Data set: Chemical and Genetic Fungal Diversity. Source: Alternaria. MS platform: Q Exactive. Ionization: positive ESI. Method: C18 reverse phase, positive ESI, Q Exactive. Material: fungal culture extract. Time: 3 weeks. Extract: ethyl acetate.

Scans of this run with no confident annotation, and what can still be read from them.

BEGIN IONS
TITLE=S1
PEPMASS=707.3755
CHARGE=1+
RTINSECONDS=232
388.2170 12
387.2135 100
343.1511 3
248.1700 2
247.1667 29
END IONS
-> Formula candidates: C39H56NaO10+ (score 0.58, explains 93%). If right, neutral C39H56O10, [M+Na]+. Under C39H56NaO10+: assigned ions: 387.2135 C21H32NaO5+, 247.1667 C14H24NaO2+. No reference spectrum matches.

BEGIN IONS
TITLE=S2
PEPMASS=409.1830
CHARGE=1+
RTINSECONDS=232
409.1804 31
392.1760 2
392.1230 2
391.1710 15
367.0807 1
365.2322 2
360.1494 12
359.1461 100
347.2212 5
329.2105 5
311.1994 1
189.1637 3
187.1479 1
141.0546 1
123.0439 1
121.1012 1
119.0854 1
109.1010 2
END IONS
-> C19H30NaO8+; most likely C19H30O8 as [M+Na]+. No structure assigned. A better scan would help confirm this. Estimated probability 0.74.

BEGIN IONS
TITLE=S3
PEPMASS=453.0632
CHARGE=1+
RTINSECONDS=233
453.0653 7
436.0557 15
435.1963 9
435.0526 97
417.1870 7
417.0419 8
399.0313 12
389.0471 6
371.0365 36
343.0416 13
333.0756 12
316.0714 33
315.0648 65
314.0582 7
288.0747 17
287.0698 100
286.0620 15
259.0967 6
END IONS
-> C23H17O8S+; most likely C23H16O8S as [M+H]+. No structure assigned. Estimated probability 0.78.
Peaks: 453.0653 precursor | 435.0526 C23H15O7S+ (H2O lost) | 417.0419 C23H13O6S+ (2 H2O lost) | 389.0471 C22H13O5S+ (CH2O2 + H2O lost) | 343.0416 C21H11O3S+ (C2H6O5 lost) | 333.0756 C20H13O5+ (C3H4O3S lost) | 315.0648 C20H11O4+ (C3H6O4S lost) | 287.0698 C19H11O3+ (C4H6O5S lost) | 286.0620 C19H10O3+•

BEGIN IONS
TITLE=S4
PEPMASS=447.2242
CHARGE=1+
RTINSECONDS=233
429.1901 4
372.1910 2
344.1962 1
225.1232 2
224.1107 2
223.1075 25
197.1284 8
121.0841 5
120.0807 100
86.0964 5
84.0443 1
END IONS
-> C22H31N4O6+; most likely C22H30N4O6 as [M+H]+. No structure assigned. Likely class: Polypeptides. Estimated probability 0.77.
Peaks: 223.1075 C11H15N2O3+ | 197.1284 C10H17N2O2+ | 120.0807 C8H10N+ | 86.0964 C5H12N+

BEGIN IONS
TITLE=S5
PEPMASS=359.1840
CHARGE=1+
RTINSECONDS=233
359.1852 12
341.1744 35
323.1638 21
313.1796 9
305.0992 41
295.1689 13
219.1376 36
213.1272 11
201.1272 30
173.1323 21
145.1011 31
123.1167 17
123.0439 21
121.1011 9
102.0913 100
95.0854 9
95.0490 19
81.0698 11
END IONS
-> The ion is C21H27O5+. Estimated probability 0.99.
Peaks: 359.1852 precursor | 341.1744 C21H25O4+ (H2O lost) | 323.1638 C21H23O3+ (2 H2O lost) | 313.1796 C20H25O3+ (CH2O2 lost) | 295.1689 C20H23O2+ (CH2O2 + H2O lost) | 219.1376 C14H19O2+ (C7H8O3 lost) | 213.1272 C15H17O+ (C6H10O4 lost) | 201.1272 C14H17O+ (C7H10O4 lost) | 173.1323 C13H17+ (C8H10O5 lost) | 145.1011 C11H13+ | 123.1167 C9H15+ | 123.0439 C7H7O2+ | 95.0854 C7H11+ | 95.0490 C6H7O+ | 81.0698 C6H9+

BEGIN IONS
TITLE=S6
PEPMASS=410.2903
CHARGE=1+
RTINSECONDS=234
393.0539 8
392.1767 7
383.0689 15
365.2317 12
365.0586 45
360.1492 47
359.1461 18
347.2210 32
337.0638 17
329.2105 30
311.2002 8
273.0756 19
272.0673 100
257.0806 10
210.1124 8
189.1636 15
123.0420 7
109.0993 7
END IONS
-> Tentative composition C23H40NO5+. A better scan would help confirm this. Much of the strong signal is not assigned to this ion.

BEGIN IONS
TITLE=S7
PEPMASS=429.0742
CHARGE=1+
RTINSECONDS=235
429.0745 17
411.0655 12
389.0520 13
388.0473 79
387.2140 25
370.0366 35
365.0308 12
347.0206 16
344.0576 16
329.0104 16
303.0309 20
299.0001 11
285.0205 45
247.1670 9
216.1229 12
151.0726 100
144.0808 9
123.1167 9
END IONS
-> Fragments with one fitting formula: 144.0808 C10H10N+, 123.1167 C9H15+. No confident formula. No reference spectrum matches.

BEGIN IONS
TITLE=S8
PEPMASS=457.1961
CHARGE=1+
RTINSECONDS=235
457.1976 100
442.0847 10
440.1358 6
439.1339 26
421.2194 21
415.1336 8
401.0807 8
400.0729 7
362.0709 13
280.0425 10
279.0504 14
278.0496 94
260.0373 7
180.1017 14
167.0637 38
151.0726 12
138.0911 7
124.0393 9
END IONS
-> Tentative composition C24H29N2O7+. A better scan would help confirm this.

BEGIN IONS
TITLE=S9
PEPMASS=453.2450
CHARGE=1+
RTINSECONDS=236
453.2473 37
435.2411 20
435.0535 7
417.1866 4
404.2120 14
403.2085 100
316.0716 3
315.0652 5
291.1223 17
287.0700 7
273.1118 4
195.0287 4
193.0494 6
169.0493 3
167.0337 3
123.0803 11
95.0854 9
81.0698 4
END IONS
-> Tentative composition C22H38NaO8+. Estimated probability 0.51.
Peaks: 453.2473 precursor | 193.0494 C10H9O4+ | 123.0803 C8H11O+ | 95.0854 C7H11+

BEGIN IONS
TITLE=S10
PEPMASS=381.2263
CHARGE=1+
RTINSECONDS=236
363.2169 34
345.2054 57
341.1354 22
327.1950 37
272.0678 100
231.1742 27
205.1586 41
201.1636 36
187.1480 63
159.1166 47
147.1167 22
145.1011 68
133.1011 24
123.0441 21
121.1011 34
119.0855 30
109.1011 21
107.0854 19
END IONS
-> C21H33O6+; most likely C21H32O6 as [M+H]+. No structure assigned. Likely class: Prenol lipids. Estimated probability 0.84.
Peaks: 363.2169 C21H31O5+ (H2O lost) | 345.2054 C21H29O4+ (2 H2O lost) | 327.1950 C21H27O3+ (3 H2O lost) | 231.1742 C16H23O+ (C5H10O5 lost) | 205.1586 C14H21O+ (C7H12O5 lost) | 201.1636 C15H21+ (C6H12O6 lost) | 187.1480 C14H19+ (C7H14O6 lost) | 159.1166 C12H15+ | 147.1167 C11H15+ | 145.1011 C11H13+ | 133.1011 C10H13+ | 123.0441 C7H7O2+ | 119.0855 C9H11+ | 109.1011 C8H13+ | 107.0854 C8H11+

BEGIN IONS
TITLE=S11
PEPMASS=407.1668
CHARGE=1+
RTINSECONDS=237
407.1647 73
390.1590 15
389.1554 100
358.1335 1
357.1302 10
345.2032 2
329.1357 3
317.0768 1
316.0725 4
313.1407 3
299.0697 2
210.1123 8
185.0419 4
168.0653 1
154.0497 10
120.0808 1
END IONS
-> Losses from the precursor: H2O to 389.1554. Fragments with one fitting formula: 154.0497 C7H8NO3+. No confident formula. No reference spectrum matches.

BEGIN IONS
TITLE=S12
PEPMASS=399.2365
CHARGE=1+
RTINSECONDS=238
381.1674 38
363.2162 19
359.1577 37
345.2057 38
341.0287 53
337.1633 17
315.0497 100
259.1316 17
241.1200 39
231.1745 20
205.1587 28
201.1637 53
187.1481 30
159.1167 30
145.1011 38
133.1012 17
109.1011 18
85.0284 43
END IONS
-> C21H35O7+; most likely C21H34O7 as [M+H]+. No structure assigned. A better scan would help confirm this. Estimated probability 0.70.
Peaks: 363.2162 C21H31O5+ (2 H2O lost) | 345.2057 C21H29O4+ (3 H2O lost) | 337.1633 C18H25O6+ (C3H10O lost) | 231.1745 C16H23O+ (C5H12O6 lost) | 205.1587 C14H21O+ (C7H14O6 lost) | 201.1637 C15H21+ (C6H14O7 lost) | 187.1481 C14H19+ | 159.1167 C12H15+ | 145.1011 C11H13+ | 133.1012 C10H13+ | 109.1011 C8H13+ | 85.0284 C4H5O2+

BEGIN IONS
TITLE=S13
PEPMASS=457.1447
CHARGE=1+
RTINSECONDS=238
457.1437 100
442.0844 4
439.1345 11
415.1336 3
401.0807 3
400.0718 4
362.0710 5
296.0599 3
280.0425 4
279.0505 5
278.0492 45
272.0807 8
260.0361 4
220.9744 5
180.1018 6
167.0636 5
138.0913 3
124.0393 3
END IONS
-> Losses from the precursor: H2O to 439.1345. Fragments with one fitting formula: 138.0913 C8H12NO+, 124.0393 C6H6NO2+. No confident formula. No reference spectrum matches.

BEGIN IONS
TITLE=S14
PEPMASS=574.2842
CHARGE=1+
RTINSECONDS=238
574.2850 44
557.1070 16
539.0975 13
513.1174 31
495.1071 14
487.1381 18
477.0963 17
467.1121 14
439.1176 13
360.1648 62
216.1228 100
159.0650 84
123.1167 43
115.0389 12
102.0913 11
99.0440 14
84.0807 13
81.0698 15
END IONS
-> Tentative composition C27H44NO12+. Estimated probability 0.78.
Peaks: 574.2850 precursor | 360.1648 C16H26NO8+ | 216.1228 C10H18NO4+ | 159.0650 C7H11O4+ | 123.1167 C9H15+ | 115.0389 C5H7O3+ | 102.0913 C5H12NO+ | 99.0440 C5H7O2+ | 84.0807 C5H10N+ | 81.0698 C6H9+

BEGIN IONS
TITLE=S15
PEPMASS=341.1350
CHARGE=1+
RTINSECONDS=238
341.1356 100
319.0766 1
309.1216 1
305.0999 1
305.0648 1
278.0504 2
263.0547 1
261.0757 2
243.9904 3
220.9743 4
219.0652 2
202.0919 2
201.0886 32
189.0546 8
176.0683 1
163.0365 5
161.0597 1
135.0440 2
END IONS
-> Tentative composition C18H22NaO5+. Another ion of the same compound would help confirm this. Estimated probability 0.89.
Peaks: 341.1356 precursor | 261.0757 C14H13O5+ (C4H9Na lost) | 219.0652 C12H11O4+ (C6H11NaO lost) | 201.0886 C11H14NaO2+ (C7H8O3 lost) | 189.0546 C11H9O3+ (C7H13NaO2 lost) | 163.0365 C7H8NaO3+ (C11H14O2 lost) | 135.0440 C8H7O2+

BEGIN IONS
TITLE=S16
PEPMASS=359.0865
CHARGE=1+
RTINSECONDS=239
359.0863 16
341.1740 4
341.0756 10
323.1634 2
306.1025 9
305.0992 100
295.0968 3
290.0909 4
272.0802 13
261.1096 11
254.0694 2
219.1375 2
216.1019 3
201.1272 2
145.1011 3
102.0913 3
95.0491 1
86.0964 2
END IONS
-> Tentative composition C14H21ClNaO7+. Another ion of the same compound would help confirm this. Estimated probability 0.77.
Peaks: 359.0863 precursor | 341.0756 C14H19ClNaO6+ (H2O lost) | 272.0802 C13H17ClO4+• | 261.1096 C13H18NaO4+ (CH3ClO3 lost)

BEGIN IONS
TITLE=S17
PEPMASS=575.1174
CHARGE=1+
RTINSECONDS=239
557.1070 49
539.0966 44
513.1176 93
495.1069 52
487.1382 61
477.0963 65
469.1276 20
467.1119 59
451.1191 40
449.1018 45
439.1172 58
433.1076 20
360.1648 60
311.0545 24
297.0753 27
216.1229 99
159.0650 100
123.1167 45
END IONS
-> Losses from the precursor: H2O to 557.1070, 2 H2O to 539.0966. Fragments with one fitting formula: 159.0650 C7H11O4+, 123.1167 C9H15+. No confident formula. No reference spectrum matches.

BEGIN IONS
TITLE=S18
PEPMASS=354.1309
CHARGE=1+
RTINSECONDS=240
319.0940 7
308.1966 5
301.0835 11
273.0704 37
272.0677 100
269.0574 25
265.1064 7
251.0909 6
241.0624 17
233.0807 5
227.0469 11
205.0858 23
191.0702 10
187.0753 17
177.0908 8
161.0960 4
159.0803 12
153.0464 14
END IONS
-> Tentative composition C14H25ClNO7+. Estimated probability 0.79.
Peaks: 319.0940 C14H20ClO6+ (H2O + NH3 lost) | 301.0835 C14H18ClO5+ (2 H2O + NH3 lost) | 272.0677 C12H15ClNO4+ (C2H10O3 lost) | 269.0574 C13H14ClO4+ (CH11NO3 lost) | 241.0624 C12H14ClO3+ (C2H11NO4 lost) | 227.0469 C11H12ClO3+ (C3H13NO4 lost) | 205.0858 C12H13O3+ (C2H12ClNO4 lost) | 191.0702 C11H11O3+ (C3H14ClNO4 lost) | 187.0753 C12H11O2+ (C2H14ClNO5 lost) | 177.0908 C11H13O2+ (C3H12ClNO5 lost) | 161.0960 C11H13O+ (C3H12ClNO6 lost) | 159.0803 C11H11O+ (C3H14ClNO6 lost) | 153.0464 C9H10Cl+

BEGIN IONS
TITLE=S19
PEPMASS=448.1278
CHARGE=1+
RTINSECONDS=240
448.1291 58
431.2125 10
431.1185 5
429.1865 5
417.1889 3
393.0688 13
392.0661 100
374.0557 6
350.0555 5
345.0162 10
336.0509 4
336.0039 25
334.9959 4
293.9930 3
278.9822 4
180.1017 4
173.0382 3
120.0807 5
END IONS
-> Likely metal adduct ion. Estimated probability 0.50.

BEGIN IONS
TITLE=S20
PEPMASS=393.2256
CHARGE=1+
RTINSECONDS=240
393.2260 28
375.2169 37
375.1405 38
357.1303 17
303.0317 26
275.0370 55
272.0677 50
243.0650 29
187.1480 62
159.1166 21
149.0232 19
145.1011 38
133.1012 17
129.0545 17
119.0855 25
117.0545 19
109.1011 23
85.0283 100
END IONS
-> C22H33O6+; most likely C22H32O6 as [M+H]+. No structure assigned. Estimated probability 0.77.
Peaks: 393.2260 precursor | 375.2169 C22H31O5+ (H2O lost) | 187.1480 C14H19+ | 159.1166 C12H15+ | 149.0232 C8H5O3+ | 145.1011 C11H13+ | 133.1012 C10H13+ | 129.0545 C6H9O3+ | 119.0855 C9H11+ | 117.0545 C5H9O3+ | 109.1011 C8H13+ | 85.0283 C4H5O2+

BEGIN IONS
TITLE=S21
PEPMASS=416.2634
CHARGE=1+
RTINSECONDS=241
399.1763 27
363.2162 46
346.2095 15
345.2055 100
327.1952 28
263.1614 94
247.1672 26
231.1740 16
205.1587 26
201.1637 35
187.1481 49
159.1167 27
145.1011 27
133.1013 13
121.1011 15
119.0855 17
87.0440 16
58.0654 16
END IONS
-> C21H38NO7+; most likely C21H34O7 as [M+NH4]+. No structure assigned. Estimated probability 0.80.
Peaks: 363.2162 C21H31O5+ (2 H2O + NH3 lost) | 345.2055 C21H29O4+ (H9NO3 lost) | 327.1952 C21H27O3+ (H11NO4 lost) | 205.1587 C14H21O+ | 201.1637 C15H21+ | 187.1481 C14H19+ | 159.1167 C12H15+ | 145.1011 C11H13+ | 133.1013 C10H13+ | 119.0855 C9H11+ | 87.0440 C4H7O2+

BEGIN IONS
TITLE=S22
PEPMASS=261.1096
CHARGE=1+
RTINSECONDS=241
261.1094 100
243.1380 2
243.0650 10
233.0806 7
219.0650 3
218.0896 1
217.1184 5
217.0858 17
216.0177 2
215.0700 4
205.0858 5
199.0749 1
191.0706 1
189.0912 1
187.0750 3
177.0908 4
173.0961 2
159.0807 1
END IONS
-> The ion is C13H18NaO4+. Another ion of the same compound would help confirm this.

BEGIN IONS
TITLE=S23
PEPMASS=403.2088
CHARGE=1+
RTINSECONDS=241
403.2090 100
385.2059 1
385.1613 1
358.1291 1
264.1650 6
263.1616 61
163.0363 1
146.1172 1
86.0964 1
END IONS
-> C21H32NaO6+; most likely C21H32O6 as [M+Na]+. No structure assigned. Estimated probability 0.85.
Peaks: 403.2090 precursor | 263.1616 C14H24NaO3+ (C7H8O3 lost)
Ranked candidates for C21H32O6 [M+Na]+: 0.14 Tricycloalterfurene C, CC(=CC1CC2(C)OC3=C(CC2O1)C(=O)CCC3O)CCC(O)C(C)(C)O | 0.13 Tricycloalterfurene D, CC(=CC1CC2(C)OC3=C(CC2O1)C(=O)C(O)CC3)CCC(O)C(C)(C)O | 0.06 CC1CC(=O)C2=C(O1)OC1(C)CCC3(O)C(C)(C)C(O)CC(O)C3(C)C1C2 | 0.67 not listed

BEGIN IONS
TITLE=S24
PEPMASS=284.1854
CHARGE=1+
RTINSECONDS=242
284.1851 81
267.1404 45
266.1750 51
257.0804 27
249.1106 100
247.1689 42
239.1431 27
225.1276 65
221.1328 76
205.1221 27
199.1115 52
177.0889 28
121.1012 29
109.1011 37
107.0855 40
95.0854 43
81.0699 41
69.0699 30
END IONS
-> The ion is C15H26NO4+. Estimated probability 0.96.
Peaks: 284.1851 precursor | 266.1750 C15H24NO3+ (H2O lost) | 205.1221 C13H17O2+ (C2H9NO2 lost) | 199.1115 C14H15O+ (CH11NO3 lost) | 109.1011 C8H13+ (C7H13NO4 lost) | 107.0855 C8H11+ (C7H15NO4 lost) | 95.0854 C7H11+ (C8H15NO4 lost) | 81.0699 C6H9+ | 69.0699 C5H9+

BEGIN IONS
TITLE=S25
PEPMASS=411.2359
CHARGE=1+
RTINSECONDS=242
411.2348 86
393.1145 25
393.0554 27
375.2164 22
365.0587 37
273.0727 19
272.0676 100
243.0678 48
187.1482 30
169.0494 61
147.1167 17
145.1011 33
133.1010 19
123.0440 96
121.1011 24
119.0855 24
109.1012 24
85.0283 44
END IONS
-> Fragments with one fitting formula: 169.0494 C8H9O4+, 147.1167 C11H15+, 145.1011 C11H13+, 133.1010 C10H13+, 123.0440 C7H7O2+, 119.0855 C9H11+, 109.1012 C8H13+, 85.0283 C4H5O2+. No confident formula. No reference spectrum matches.
